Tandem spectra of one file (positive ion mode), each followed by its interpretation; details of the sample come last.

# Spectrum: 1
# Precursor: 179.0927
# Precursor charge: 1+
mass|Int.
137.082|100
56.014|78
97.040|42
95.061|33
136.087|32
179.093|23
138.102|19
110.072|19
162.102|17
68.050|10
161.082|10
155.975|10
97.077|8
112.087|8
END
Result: Small ions: 161.082 C8H9N4+, 137.082 C6H9N4+, 136.087 C7H10N3+, 110.072 C5H8N3+, 97.077 C5H9N2+, 97.040 C4H5N2O+, 95.061 C5H7N2+, 68.050 C4H6N+. RT = 642 s

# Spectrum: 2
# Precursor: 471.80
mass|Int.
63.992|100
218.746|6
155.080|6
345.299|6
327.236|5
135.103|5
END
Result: Reads as inorganic or metal-containing ion. This scan alone may not settle the call. RT = 642 s

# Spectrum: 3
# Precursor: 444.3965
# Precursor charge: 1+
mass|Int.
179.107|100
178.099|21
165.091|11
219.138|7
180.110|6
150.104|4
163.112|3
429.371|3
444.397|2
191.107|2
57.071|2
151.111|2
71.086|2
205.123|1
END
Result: Unknown. RT = 643 s

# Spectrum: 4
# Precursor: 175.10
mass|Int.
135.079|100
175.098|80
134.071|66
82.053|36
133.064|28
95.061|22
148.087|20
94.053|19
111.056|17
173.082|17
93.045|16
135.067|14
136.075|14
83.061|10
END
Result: Small ions: 173.082 C9H9N4+, 135.067 C6H7N4+, 95.061 C5H7N2+, 93.045 C5H5N2+, 83.061 C4H7N2+. RT = 643 s

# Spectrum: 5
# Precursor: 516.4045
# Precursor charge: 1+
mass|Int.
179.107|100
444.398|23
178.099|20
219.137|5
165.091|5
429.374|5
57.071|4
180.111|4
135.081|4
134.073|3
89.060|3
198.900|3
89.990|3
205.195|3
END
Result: Not annotated. RT = 644 s

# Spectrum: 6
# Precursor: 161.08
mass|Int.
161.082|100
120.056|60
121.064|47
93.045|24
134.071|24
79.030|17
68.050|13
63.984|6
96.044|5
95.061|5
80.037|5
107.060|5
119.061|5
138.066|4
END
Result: Small ions: 107.060 C6H7N2+, 96.044 C5H6NO+, 95.061 C5H7N2+, 93.045 C5H5N2+, 79.030 C4H3N2+, 68.050 C4H6N+. RT = 644 s

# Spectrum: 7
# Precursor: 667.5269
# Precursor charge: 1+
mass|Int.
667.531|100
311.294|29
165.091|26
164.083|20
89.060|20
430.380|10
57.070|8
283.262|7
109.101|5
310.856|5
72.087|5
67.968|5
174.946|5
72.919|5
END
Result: Small ions: 109.101 C8H13+, 89.060 C4H9O2+, 57.070 C4H9+. RT = 645 s

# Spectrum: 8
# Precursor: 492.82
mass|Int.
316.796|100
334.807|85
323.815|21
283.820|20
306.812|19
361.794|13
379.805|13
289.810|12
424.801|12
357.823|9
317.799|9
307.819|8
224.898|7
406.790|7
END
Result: Reads as inorganic or metal-containing ion. RT = 645 s

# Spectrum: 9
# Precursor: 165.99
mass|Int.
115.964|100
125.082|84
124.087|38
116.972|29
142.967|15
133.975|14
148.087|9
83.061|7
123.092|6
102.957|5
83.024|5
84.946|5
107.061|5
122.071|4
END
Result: Reads as inorganic or metal-containing ion. This scan alone may not settle the call. RT = 647 s

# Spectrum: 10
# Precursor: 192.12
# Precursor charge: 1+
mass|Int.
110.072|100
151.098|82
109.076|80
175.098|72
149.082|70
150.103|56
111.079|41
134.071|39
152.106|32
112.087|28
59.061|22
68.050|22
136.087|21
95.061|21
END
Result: No confident match or formula. RT = 647 s

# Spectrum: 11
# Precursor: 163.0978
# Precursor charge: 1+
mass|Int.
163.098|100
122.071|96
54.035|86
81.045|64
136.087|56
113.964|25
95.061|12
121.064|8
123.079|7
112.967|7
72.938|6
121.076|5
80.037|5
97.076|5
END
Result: Small ions: 136.087 C7H10N3+, 122.071 C6H8N3+, 121.076 C7H9N2+, 97.076 C5H9N2+, 95.061 C5H7N2+, 81.045 C4H5N2+. RT = 647 s

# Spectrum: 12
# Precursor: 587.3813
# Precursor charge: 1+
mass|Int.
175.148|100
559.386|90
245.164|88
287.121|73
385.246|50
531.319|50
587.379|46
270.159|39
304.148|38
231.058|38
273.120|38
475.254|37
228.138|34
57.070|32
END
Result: Small ions: 57.070 C4H9+. RT = 648 s

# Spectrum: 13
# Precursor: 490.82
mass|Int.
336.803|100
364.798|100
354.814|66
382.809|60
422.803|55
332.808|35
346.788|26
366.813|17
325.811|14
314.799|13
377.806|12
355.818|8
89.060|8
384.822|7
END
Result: Reads as inorganic or metal-containing ion. RT = 648 s

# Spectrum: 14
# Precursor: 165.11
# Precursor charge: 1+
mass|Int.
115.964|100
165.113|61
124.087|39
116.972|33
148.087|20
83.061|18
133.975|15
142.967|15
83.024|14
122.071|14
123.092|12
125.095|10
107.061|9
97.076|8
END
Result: Small ions: 97.076 C5H9N2+, 83.061 C4H7N2+. RT = 648 s

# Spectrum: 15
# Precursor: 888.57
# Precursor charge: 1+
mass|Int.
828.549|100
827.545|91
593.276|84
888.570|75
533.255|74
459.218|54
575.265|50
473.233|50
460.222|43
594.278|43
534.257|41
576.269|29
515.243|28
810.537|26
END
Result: C55H75N4O6+; most likely C55H74N4O6 as [M+H]+. No structure assigned. What was isolated is the M+1 isotope of that ion. RT = 649 s

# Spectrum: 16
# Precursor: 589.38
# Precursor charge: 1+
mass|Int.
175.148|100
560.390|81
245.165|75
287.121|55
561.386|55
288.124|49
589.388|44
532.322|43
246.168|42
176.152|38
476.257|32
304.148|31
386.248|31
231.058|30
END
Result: Unknown. RT = 650 s

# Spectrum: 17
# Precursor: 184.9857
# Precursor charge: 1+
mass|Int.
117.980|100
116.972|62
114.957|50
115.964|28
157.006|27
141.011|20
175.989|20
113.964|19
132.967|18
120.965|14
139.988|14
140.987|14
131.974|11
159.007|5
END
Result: Reads as inorganic or metal-containing ion. RT = 651 s

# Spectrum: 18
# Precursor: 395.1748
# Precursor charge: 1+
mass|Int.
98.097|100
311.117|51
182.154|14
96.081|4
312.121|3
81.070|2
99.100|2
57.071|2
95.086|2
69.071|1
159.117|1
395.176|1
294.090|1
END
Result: Small ions: 98.097 C6H12N+. RT = 653 s

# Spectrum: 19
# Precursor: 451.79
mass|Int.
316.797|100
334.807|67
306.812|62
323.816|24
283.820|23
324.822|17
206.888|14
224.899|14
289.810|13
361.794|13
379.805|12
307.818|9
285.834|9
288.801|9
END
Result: Reads as inorganic or metal-containing ion. RT = 654 s

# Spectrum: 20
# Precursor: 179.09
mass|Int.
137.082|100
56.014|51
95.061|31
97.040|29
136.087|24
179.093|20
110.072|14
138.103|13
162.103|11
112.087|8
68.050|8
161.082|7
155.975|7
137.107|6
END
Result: Small ions: 137.082 C6H9N4+, 112.087 C5H10N3+, 110.072 C5H8N3+, 97.040 C4H5N2O+, 95.061 C5H7N2+. RT = 655 s

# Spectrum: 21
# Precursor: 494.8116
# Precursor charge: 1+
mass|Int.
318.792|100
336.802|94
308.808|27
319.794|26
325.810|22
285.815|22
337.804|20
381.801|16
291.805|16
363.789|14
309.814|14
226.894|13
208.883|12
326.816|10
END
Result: Reads as inorganic or metal-containing ion. RT = 656 s

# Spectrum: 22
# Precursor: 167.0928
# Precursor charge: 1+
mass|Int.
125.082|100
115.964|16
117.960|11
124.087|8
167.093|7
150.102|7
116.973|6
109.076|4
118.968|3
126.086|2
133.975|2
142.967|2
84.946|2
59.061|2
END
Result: Small ions: 125.082 C5H9N4+, 124.087 C6H10N3+. RT = 657 s

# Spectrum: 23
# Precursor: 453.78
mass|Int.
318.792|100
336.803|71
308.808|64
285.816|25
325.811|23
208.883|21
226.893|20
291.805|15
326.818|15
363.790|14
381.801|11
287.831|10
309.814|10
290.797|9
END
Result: Reads as inorganic or metal-containing ion. RT = 657 s

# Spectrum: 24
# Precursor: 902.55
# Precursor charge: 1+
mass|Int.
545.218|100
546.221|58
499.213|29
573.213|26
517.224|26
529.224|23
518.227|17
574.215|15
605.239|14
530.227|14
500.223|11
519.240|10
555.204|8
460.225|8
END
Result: C55H73N4O7+; most likely C55H72N4O7 as [M+H]+. No structure assigned. What was isolated is the M+1 isotope of that ion. RT = 657 s

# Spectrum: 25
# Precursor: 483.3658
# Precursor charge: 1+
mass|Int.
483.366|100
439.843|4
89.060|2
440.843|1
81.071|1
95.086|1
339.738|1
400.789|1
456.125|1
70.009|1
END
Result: Small ions: 95.086 C7H11+, 89.060 C4H9O2+. RT = 658 s

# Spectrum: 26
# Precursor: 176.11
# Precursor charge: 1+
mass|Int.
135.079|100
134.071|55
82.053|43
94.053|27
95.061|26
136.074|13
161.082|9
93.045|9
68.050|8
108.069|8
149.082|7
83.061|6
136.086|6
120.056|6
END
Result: Unassigned. RT = 660 s

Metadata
Organism: Euphorbiaceae
Instrument: Q-Exactive Plus
Preparation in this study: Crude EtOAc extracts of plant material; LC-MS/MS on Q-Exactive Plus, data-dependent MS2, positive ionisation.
Material: plant crude extract
Extract: ethyl acetate
Method: Q-Exactive Plus, ddMS2, positive mode
Setting: New Caledonia
Title: New Caledonian Euphorbiaceae part2
Accession: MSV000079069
